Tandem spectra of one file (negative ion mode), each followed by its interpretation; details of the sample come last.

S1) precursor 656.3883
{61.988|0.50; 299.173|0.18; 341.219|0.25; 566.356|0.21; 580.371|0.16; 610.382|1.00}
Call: Best ion formula, uncertain: C31H54N5O10-. (p = 0.81).
Assigned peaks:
299.173 = C13H23N4O4-
341.219 = C16H29N4O4-
566.356 = C28H48N5O7-
580.371 = C29H50N5O7-
610.382 = C30H52N5O8-

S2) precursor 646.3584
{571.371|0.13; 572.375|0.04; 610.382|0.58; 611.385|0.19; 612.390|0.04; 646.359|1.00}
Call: Likely formula C30H53N5O8 ([M+Cl]-, ion C30H53ClN5O8-). A better scan would help confirm this. (p = 0.83).
Assigned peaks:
571.371 = C28H51N4O8-
610.382 = C30H52N5O8-
646.359 = C30H53ClN5O8- precursor

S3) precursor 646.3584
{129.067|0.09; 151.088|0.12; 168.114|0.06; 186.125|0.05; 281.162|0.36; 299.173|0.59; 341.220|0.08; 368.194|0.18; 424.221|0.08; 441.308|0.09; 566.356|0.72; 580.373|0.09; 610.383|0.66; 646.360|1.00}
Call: Likely formula C30H53N5O8 ([M+Cl]-, ion C30H53ClN5O8-). Likely class: Peptidomimetics. (p = 0.90).
Assigned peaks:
129.067 = C5H9N2O2-
151.088 = C8H11N2O-
168.114 = C8H14N3O-
186.125 = C8H16N3O2-
281.162 = C13H21N4O3-
299.173 = C13H23N4O4-
341.220 = C16H29N4O4-
368.194 = C16H26N5O5-
441.308 = C22H41N4O5-
580.373 = C29H50N5O7-
610.383 = C30H52N5O8-
646.360 = C30H53ClN5O8- precursor

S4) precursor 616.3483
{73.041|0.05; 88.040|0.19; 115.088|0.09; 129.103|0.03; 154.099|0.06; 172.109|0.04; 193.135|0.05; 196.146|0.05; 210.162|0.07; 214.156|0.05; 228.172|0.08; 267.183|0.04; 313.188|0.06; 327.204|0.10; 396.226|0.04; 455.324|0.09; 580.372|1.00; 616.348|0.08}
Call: Best ion formula, uncertain: C29H51ClN5O7-. (p = 0.68).
Assigned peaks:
73.041 = C2H5N2O-
88.040 = C3H6NO2-
115.088 = C5H11N2O-
154.099 = C7H12N3O-
193.135 = C11H17N2O-
196.146 = C10H18N3O-
210.162 = C11H20N3O-
214.156 = C10H20N3O2-
228.172 = C11H22N3O2-
313.188 = C14H25N4O4-
327.204 = C15H27N4O4-
396.226 = C18H30N5O5-
455.324 = C23H43N4O5-
580.372 = C29H50N5O7-
616.348 = C29H51ClN5O7- precursor

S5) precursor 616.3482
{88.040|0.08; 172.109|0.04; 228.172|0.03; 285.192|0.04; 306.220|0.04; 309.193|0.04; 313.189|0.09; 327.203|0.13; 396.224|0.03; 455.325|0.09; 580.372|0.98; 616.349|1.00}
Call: Best ion formula, uncertain: C29H51ClN5O7-. (p = 0.68).
Assigned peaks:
88.040 = C3H6NO2-
172.109 = C7H14N3O2-
306.220 = C16H33ClNO2-
309.193 = C15H25N4O3-
313.189 = C14H25N4O4-
327.203 = C15H27N4O4-
580.372 = C29H50N5O7-
616.349 = C29H51ClN5O7- precursor

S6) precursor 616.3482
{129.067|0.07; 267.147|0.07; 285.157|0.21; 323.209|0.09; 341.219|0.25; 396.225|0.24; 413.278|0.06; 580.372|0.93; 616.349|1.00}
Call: Likely formula C29H51N5O7 ([M+Cl]-, ion C29H51ClN5O7-). (p = 0.79).
Assigned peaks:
129.067 = C5H9N2O2-
267.147 = C12H19N4O3-
285.157 = C12H21N4O4-
323.209 = C16H27N4O3-
341.219 = C16H29N4O4-
396.225 = C18H30N5O5-
413.278 = C20H37N4O5-
580.372 = C29H50N5O7-
616.349 = C29H51ClN5O7- precursor

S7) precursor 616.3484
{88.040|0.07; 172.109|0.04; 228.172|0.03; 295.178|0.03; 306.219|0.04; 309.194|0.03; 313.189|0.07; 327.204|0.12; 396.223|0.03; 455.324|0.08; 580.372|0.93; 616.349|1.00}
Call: Best ion formula, uncertain: C29H51ClN5O7-. (p = 0.68).
Assigned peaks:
88.040 = C3H6NO2-
172.109 = C7H14N3O2-
306.219 = C17H28N3O2-
313.189 = C14H25N4O4-
327.204 = C15H27N4O4-
455.324 = C23H43N4O5-
580.372 = C29H50N5O7-
616.349 = C29H51ClN5O7- precursor

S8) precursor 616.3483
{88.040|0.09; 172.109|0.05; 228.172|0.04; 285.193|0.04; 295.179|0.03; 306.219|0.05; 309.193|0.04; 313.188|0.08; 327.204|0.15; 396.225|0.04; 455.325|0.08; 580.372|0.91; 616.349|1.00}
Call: Best ion formula, uncertain: C29H51ClN5O7-. (p = 0.68).
Assigned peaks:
88.040 = C3H6NO2-
172.109 = C7H14N3O2-
228.172 = C11H22N3O2-
306.219 = C17H28N3O2-
309.193 = C15H25N4O3-
313.188 = C14H25N4O4-
327.204 = C15H27N4O4-
396.225 = C18H30N5O5-
455.325 = C23H43N4O5-
580.372 = C29H50N5O7-
616.349 = C29H51ClN5O7- precursor
